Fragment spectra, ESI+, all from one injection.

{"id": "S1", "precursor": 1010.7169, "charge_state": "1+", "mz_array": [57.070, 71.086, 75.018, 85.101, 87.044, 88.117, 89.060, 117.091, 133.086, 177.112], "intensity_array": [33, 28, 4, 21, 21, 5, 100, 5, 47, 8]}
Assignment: Likely formula C49H100O19 ([M+NH4]+, ion C49H104NO19+). It comes off at 420 s.
Ranked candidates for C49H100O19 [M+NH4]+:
CCCCCCCCCCCCCOCCOCCOCCOCCOCCOCCOCCOCCOCCOCCOCCOCCOCCOCCOCCOCCOCCOCCO, p=18%
CC(C)CCCCCCCCCCOCCOCCOCCOCCOCCOCCOCCOCCOCCOCCOCCOCCOCCOCCOCCOCCOCCOCCO, p=5%
other, p=77%
Peak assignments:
57.070: C4H9+
71.086: C5H11+
85.101: C6H13+
87.044: C4H7O2+
89.060: C4H9O2+
117.091: C6H13O2+
133.086: C6H13O3+
177.112: C8H17O4+

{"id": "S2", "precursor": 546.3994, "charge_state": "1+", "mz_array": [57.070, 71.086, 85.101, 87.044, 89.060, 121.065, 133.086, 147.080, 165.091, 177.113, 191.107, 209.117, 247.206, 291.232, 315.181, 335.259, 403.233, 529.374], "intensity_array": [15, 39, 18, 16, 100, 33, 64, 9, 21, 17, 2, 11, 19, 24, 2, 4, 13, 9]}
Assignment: Tentatively CCCCCCCCCc1ccc(OCCOCCOCCOCCOCCOCCOCCO)cc1 or a related isomer (C29H52O8, [M+NH4]+). Class: Benzene and substituted derivatives. It comes off at 414 s.
Ranked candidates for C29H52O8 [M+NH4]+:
CCCCCCCCCc1ccc(OCCOCCOCCOCCOCCOCCOCCO)cc1, p=22%
CCCCCCC(C)(C)c1ccc(OCCOCCOCCOCCOCCOCCOCCO)cc1, p=18%
other, p=60%
Peak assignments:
57.070: C4H9+
71.086: C5H11+
85.101: C6H13+
87.044: C4H7O2+
121.065: C8H9O+
147.080: C10H11O+
165.091: C10H13O2+
209.117: C12H17O3+
247.206: C17H27O+
291.232: C19H31O2+
403.233: C20H35O8+
529.374: C29H53O8+

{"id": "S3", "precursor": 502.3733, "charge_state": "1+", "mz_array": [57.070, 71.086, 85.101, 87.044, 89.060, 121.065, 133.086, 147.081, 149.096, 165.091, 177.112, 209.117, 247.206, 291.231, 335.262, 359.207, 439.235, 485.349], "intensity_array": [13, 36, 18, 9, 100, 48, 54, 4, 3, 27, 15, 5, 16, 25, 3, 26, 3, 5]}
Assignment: Tentatively CCCCCCCCCc1ccc(OCCOCCOCCOCCOCCOCCO)cc1 or a related isomer (C27H48O7, [M+NH4]+). Class: Benzene and substituted derivatives. It comes off at 416 s.
Ranked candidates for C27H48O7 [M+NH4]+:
CCCCCCC(C)(C)c1ccc(OCCOCCOCCOCCOCCOCCO)cc1, p=21%
CCCCCCCCCc1ccc(OCCOCCOCCOCCOCCOCCO)cc1, p=14%
other, p=65%
Peak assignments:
57.070: C4H9+
71.086: C5H11+
85.101: C6H13+
87.044: C4H7O2+
121.065: C8H9O+
147.081: C10H11O+
165.091: C10H13O2+
209.117: C12H17O3+
247.206: C17H27O+
359.207: C18H31O7+
485.349: C27H49O7+

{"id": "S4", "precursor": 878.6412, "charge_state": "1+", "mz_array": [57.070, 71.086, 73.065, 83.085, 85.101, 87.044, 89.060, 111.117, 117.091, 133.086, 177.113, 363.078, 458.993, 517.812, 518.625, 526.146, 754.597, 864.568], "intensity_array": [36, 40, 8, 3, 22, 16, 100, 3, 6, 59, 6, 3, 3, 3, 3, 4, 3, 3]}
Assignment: Tentatively CCCCCCCCCCCCCOCCOCCOCCOCCOCCOCCOCCOCCOCCOCCOCCOCCOCCOCCOCCO or a related isomer (C43H88O16, [M+NH4]+). It comes off at 416 s.
Ranked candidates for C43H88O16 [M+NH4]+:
CCCCCCCCCCCCCOCCOCCOCCOCCOCCOCCOCCOCCOCCOCCOCCOCCOCCOCCOCCO, p=28%
CC(C)CCCCCCCCCCOCCOCCOCCOCCOCCOCCOCCOCCOCCOCCOCCOCCOCCOCCOCCO, p=7%
other, p=65%
Peak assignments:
57.070: C4H9+
71.086: C5H11+
73.065: C4H9O+
85.101: C6H13+
87.044: C4H7O2+
89.060: C4H9O2+
117.091: C6H13O2+
133.086: C6H13O3+
177.113: C8H17O4+

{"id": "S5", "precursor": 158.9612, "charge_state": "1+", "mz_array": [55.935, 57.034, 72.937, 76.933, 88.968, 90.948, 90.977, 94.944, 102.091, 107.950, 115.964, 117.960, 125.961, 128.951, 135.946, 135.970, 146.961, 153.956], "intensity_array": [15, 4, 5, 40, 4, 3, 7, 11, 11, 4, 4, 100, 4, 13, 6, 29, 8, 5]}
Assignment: Likely inorganic or metal-containing ion. It comes off at 305 s.

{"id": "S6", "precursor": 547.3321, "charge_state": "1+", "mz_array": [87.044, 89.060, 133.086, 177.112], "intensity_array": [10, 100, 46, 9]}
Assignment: Likely dodecaethylene glycol, OCCOCCOCCOCCOCCOCCOCCOCCOCCOCCOCCOCCO (C24H50O13, [M+H]+). Class: Organooxygen compounds. It comes off at 397 s.
Ranked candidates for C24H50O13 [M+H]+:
dodecaethylene glycol, OCCOCCOCCOCCOCCOCCOCCOCCOCCOCCOCCOCCO, p=84%
other, p=16%
Peak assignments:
87.044: C4H7O2+
89.060: C4H9O2+ from *CCOCCO
133.086: C6H13O3+ from *CCOCCOCCO
177.112: C8H17O4+ from *CCOCCOCCOCCO

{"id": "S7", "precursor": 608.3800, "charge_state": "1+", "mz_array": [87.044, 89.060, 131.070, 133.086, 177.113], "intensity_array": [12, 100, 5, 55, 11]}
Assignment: Tentative formulas, best first: C33H54NO9+ (93% of fragment height). Assuming C33H54NO9+: assigned ions: 131.070 C6H11O3+, 87.044 C4H7O2+. It comes off at 395 s.

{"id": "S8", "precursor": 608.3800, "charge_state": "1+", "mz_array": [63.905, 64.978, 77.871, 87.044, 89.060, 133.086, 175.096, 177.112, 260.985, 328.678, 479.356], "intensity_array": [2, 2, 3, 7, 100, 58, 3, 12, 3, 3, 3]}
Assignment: Tentative formulas, best first: C33H54NO9+ (77% of fragment height). It comes off at 426 s.

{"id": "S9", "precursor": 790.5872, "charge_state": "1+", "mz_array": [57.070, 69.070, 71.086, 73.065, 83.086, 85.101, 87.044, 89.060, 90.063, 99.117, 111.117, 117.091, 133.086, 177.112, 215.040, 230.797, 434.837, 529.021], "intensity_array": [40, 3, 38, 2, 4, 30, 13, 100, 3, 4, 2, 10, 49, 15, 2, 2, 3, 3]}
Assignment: Likely formula C39H80O14 ([M+NH4]+, ion C39H84NO14+). Class: Organooxygen compounds. It comes off at 413 s.
Ranked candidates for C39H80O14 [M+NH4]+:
CCCCCCCCCCCCCOCCOCCOCCOCCOCCOCCOCCOCCOCCOCCOCCOCCOCCO, p=26%
CC(C)CCCCCCCCCCOCCOCCOCCOCCOCCOCCOCCOCCOCCOCCOCCOCCOCCO, p=5%
other, p=69%
Peak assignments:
57.070: C4H9+
71.086: C5H11+
85.101: C6H13+
87.044: C4H7O2+
89.060: C4H9O2+
99.117: C7H15+
117.091: C6H13O2+
133.086: C6H13O3+
177.112: C8H17O4+

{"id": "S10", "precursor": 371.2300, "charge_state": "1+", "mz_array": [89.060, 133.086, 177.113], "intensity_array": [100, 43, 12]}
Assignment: No confident match or formula. It comes off at 401 s.

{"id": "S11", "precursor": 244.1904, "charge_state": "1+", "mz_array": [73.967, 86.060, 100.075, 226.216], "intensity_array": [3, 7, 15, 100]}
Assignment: Likely formula C13H25NO3 ([M+H]+, ion C13H26NO3+). Much of the strong signal is not assigned to this ion. It comes off at 261 s.

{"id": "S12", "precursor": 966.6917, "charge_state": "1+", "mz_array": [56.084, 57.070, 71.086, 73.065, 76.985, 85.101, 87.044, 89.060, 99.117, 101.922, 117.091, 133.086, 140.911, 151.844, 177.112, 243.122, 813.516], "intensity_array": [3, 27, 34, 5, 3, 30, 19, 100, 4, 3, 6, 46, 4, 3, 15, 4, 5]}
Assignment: Tentatively CCCCCCCCCCCCCOCCOCCOCCOCCOCCOCCOCCOCCOCCOCCOCCOCCOCCOCCOCCOCCOCCO or a related isomer (C47H96O18, [M+NH4]+). It comes off at 420 s.
Ranked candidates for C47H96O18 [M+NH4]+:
CCCCCCCCCCCCCOCCOCCOCCOCCOCCOCCOCCOCCOCCOCCOCCOCCOCCOCCOCCOCCOCCO, p=28%
CC(C)CCCCCCCCCCOCCOCCOCCOCCOCCOCCOCCOCCOCCOCCOCCOCCOCCOCCOCCOCCOCCO, p=15%
other, p=57%
Peak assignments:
57.070: C4H9+
71.086: C5H11+
73.065: C4H9O+
85.101: C6H13+
87.044: C4H7O2+
89.060: C4H9O2+
117.091: C6H13O2+
133.086: C6H13O3+
177.112: C8H17O4+

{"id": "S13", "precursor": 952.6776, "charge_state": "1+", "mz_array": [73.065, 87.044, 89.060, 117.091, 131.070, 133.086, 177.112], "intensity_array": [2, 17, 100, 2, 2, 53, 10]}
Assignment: Tentatively CCCCCCCCCCCCOCCOCCOCCOCCOCCOCCOCCOCCOCCOCCOCCOCCOCCOCCOCCOCCOCCO or a related isomer (C46H94O18, [M+NH4]+). It comes off at 394 s.
Ranked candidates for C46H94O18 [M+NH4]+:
CCCCCCCCCCCCOCCOCCOCCOCCOCCOCCOCCOCCOCCOCCOCCOCCOCCOCCOCCOCCOCCO, p=54%
other, p=46%
Peak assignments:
87.044: C4H7O2+
89.060: C4H9O2+
133.086: C6H13O3+
177.112: C8H17O4+

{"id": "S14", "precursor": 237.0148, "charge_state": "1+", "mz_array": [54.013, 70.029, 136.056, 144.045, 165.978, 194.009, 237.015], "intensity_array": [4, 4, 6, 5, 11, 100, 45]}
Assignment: Losses from the precursor: HNCO to 194.009. Tentative formulas, best first: C10H9N2OS2+ (80% of fragment height). The first would be C10H8N2OS2 as [M+H]+. Assuming C10H9N2OS2+: fragments: 194.009 C9H8NS2+, 165.978 C7H4NS2+, 144.045 C9H6NO+. It comes off at 256 s.

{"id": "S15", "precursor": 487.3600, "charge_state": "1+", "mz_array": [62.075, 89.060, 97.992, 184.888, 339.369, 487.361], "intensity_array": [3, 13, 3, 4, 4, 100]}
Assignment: Ion formula C25H52NaO7+; adduct and structure open. Another ion of the same compound would help confirm this. It comes off at 421 s.

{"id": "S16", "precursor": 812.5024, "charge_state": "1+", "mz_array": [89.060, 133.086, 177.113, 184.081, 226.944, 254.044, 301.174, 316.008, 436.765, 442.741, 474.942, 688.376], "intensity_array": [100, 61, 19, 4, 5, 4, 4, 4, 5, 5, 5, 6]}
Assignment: Tentatively CCCCCCCCCCCCOCCOCCOCCOCCOCCOCCOCCOCCOCCOCCOCCOCCOS(=O)(=O)O or a related isomer (C36H74O16S, [M+NH4]+). It comes off at 388 s.
Ranked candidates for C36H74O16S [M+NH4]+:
CCCCCCCCCCCCOCCOCCOCCOCCOCCOCCOCCOCCOCCOCCOCCOCCOS(=O)(=O)O, p=66%
other, p=34%
Peak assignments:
89.060: C4H9O2+
133.086: C6H13O3+
177.113: C8H17O4+
254.044: C14H8NO4+

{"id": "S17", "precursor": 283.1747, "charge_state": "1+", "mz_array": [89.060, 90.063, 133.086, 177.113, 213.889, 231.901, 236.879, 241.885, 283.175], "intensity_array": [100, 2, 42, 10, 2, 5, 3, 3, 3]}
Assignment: Likely Hexaethylene glycol, OCCOCCOCCOCCOCCOCCO (C12H26O7, [M+H]+). Class: Organooxygen compounds. It comes off at 405 s.
Ranked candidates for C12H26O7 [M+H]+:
Hexaethylene glycol, OCCOCCOCCOCCOCCOCCO, p=86%
other, p=14%
Peak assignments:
89.060: C4H9O2+ from *CCOCCO
133.086: C6H13O3+ from *CCOCCOCCO
177.113: C8H17O4+ from *CCOCCOCCOCCO
283.175: C12H27O7+ (precursor)

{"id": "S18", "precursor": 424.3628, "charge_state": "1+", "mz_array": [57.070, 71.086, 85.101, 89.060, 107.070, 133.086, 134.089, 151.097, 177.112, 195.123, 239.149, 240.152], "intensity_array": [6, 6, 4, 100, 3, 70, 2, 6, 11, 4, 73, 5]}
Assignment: [M+NH4]+ of C22H46O6; probably Laureth-5, CCCCCCCCCCCCOCCOCCOCCOCCOCCO or a near isomer. Class: Organooxygen compounds. It comes off at 403 s.
Ranked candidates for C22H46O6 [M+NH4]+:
Laureth-5, CCCCCCCCCCCCOCCOCCOCCOCCOCCO, p=49%
CCCCCCCCCCC(C)OCCOCCOCCOCCOCCO, p=17%
CCCCCCCCCC(CC)OCCOCCOCCOCCOCCO, p=9%
CCCCCCCC(CCCC)OCCOCCOCCOCCOCCO, p=4%
other, p=21%
Peak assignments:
57.070: C4H9+
71.086: C5H11+
151.097: C6H15O4+
195.123: C8H19O5+
239.149: C10H23O6+

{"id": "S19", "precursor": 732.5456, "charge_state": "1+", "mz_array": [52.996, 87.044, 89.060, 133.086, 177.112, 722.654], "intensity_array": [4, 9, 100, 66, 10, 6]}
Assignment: Tentatively CCCCCCCCCCCCOCCOCCOCCOCCOCCOCCOCCOCCOCCOCCOCCOCCO or a related isomer (C36H74O13, [M+NH4]+). Class: Organooxygen compounds. It comes off at 383 s.
Ranked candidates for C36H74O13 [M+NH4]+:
CCCCCCCCCCCCOCCOCCOCCOCCOCCOCCOCCOCCOCCOCCOCCOCCO, p=59%
CCCCCCCCCCCCC(O)COCCOCCOCCOCCOCCOCCOCCOCCOCCOCCOCCO, p=3%
other, p=38%
Peak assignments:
87.044: C4H7O2+
89.060: C4H9O2+
133.086: C6H13O3+
177.112: C8H17O4+

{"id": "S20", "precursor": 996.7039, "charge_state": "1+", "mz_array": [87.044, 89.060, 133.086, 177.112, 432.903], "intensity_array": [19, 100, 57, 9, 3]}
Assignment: Likely formula C48H98O19 ([M+NH4]+, ion C48H102NO19+). It comes off at 394 s.
Ranked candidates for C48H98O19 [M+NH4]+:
CCCCCCCCCCCCOCCOCCOCCOCCOCCOCCOCCOCCOCCOCCOCCOCCOCCOCCOCCOCCOCCOCCO, p=46%
other, p=54%
Peak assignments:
87.044: C4H7O2+
89.060: C4H9O2+
133.086: C6H13O3+
177.112: C8H17O4+

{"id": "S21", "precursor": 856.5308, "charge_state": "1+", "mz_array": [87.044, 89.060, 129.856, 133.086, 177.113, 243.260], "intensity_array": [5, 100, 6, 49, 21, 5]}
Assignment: Tentatively CCCCCCCCCCCCOCCOCCOCCOCCOCCOCCOCCOCCOCCOCCOCCOCCOCCOS(=O)(=O)O or a related isomer (C38H78O17S, [M+NH4]+). It comes off at 389 s.
Ranked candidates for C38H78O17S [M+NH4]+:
CCCCCCCCCCCCOCCOCCOCCOCCOCCOCCOCCOCCOCCOCCOCCOCCOCCOS(=O)(=O)O, p=50%
other, p=50%
Peak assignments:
87.044: C4H7O2+
89.060: C4H9O2+
133.086: C6H13O3+
177.113: C8H17O4+

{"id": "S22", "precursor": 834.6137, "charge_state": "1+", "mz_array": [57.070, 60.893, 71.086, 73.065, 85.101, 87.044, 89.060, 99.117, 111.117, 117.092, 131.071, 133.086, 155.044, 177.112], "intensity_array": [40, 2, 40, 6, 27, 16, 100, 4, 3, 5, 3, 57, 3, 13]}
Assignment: Likely formula C41H84O15 ([M+NH4]+, ion C41H88NO15+). Class: Organooxygen compounds. It comes off at 415 s.
Ranked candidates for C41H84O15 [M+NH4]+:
CCCCCCCCCCCCCOCCOCCOCCOCCOCCOCCOCCOCCOCCOCCOCCOCCOCCOCCO, p=28%
CC(C)CCCCCCCCCCOCCOCCOCCOCCOCCOCCOCCOCCOCCOCCOCCOCCOCCOCCO, p=6%
other, p=66%
Peak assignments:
57.070: C4H9+
71.086: C5H11+
73.065: C4H9O+
85.101: C6H13+
87.044: C4H7O2+
89.060: C4H9O2+
117.092: C6H13O2+
133.086: C6H13O3+
177.112: C8H17O4+

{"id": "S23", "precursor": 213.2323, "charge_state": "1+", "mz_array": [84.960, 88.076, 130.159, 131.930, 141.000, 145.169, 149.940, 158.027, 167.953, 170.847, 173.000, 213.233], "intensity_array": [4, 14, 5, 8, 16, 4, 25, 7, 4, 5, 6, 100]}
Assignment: Losses from the precursor: C5H8 to 145.169. It comes off at 251 s.

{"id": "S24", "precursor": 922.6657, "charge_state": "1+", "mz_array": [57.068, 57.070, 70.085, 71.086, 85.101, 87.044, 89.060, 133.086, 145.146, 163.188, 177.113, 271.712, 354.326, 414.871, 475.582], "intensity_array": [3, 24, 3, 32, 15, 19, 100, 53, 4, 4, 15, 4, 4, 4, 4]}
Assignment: Tentatively CCCCCCCCCCCCCOCCOCCOCCOCCOCCOCCOCCOCCOCCOCCOCCOCCOCCOCCOCCOCCO or a related isomer (C45H92O17, [M+NH4]+). It comes off at 419 s.
Ranked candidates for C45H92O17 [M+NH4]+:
CCCCCCCCCCCCCOCCOCCOCCOCCOCCOCCOCCOCCOCCOCCOCCOCCOCCOCCOCCOCCO, p=33%
CC(C)CCCCCCCCCCOCCOCCOCCOCCOCCOCCOCCOCCOCCOCCOCCOCCOCCOCCOCCOCCO, p=9%
other, p=58%
Peak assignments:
57.070: C4H9+
71.086: C5H11+
85.101: C6H13+
87.044: C4H7O2+
89.060: C4H9O2+
133.086: C6H13O3+
177.113: C8H17O4+

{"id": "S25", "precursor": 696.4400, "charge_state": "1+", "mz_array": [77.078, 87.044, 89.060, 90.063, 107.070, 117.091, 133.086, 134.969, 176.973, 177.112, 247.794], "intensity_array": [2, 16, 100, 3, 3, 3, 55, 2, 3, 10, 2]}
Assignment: Likely HO-PEG15-OH, OCCOCCOCCOCCOCCOCCOCCOCCOCCOCCOCCOCCOCCOCCOCCO (C30H62O16, [M+NH4]+). Class: Organooxygen compounds. It comes off at 429 s.
Ranked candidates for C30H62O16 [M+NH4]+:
HO-PEG15-OH, OCCOCCOCCOCCOCCOCCOCCOCCOCCOCCOCCOCCOCCOCCOCCO, p=89%
other, p=11%
Peak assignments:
87.044: C4H7O2+
89.060: C4H9O2+ from *CCOCCO
133.086: C6H13O3+ from *CCOCCOCCO
177.112: C8H17O4+ from *CCOCCOCCOCCO

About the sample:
Acquired on: Q Exactive
Study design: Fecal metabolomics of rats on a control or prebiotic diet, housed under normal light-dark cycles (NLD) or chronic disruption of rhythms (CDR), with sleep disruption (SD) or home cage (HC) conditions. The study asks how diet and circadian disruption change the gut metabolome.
Run type: blank
Study: ONR Primary - Rat - fecal
Accession: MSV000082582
